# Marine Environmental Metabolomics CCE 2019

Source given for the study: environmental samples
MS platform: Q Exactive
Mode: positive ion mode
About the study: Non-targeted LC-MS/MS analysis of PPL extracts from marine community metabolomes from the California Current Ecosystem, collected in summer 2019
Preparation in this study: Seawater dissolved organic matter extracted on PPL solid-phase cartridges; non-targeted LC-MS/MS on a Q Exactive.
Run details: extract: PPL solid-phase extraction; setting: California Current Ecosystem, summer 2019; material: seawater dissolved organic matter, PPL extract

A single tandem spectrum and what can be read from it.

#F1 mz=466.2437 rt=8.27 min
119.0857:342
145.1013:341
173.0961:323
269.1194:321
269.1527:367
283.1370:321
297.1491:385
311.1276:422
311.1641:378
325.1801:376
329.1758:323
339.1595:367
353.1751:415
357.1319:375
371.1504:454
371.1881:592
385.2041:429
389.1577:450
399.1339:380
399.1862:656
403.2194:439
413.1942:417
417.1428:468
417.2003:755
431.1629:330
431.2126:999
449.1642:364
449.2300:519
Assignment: Ion C24H36NO8+, likely [M+NH4]+ of C24H32O8; structure open.
